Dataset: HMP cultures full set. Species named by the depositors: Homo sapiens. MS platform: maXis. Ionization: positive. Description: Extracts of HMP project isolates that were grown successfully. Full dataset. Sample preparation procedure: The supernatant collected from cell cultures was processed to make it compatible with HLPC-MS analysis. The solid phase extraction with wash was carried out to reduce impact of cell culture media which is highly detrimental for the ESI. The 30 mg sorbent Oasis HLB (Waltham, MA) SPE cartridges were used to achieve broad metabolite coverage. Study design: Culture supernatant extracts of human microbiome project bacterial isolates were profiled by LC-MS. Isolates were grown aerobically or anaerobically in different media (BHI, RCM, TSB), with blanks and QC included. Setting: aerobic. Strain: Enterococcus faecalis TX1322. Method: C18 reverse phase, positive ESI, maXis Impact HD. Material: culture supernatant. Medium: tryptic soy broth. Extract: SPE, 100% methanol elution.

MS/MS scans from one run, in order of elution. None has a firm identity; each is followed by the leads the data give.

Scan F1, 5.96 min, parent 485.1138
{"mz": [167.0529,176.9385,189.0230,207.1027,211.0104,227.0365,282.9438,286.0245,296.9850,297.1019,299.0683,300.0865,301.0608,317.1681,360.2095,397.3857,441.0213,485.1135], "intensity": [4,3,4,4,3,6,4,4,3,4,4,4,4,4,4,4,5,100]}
Ion formula probably C23H21F3N2NaO3S+. This ion alone may not settle the call.

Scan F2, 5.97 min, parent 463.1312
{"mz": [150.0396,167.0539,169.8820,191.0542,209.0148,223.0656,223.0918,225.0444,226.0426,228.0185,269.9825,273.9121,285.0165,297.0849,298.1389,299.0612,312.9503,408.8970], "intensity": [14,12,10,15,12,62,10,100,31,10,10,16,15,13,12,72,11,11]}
Ion formula probably C23H22F3N2O3S+.

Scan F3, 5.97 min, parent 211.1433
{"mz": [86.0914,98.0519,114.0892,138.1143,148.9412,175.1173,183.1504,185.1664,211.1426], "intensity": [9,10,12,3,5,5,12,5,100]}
Ion formula probably C11H19N2O2+.

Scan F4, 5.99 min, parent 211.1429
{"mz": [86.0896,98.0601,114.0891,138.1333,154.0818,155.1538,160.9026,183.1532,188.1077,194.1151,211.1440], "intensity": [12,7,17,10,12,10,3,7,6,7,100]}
Losses from the precursor: NH3 to 194.1151. Fragment formulas: 155.1538 C9H19N2+, 98.0601 C5H8NO+. Ion formula probably C11H19N2O2+.

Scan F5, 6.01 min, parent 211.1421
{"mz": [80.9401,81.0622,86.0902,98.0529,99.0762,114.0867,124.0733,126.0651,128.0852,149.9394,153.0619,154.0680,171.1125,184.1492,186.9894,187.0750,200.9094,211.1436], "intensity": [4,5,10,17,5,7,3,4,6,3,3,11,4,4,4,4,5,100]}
The ion is C11H19N2O2+. A better scan would help confirm this.

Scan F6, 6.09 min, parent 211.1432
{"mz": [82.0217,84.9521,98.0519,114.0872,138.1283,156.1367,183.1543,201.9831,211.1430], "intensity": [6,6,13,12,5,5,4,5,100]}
Fragments: 156.1367 C9H18NO+, 138.1283 C9H16N+. Ion formula probably C11H19N2O2+.

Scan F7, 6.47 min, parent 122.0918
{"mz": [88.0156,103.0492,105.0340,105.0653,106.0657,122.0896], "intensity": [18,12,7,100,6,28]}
Losses from the precursor: NH3 to 105.0653. Ion formula probably C3H12N3O2+. A better scan would help confirm this.

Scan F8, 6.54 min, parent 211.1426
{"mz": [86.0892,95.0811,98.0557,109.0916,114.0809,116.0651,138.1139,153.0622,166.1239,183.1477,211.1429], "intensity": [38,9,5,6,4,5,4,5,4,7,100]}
Losses from the precursor: CO to 183.1477. Ion formula probably C11H19N2O2+. A better scan would help confirm this.
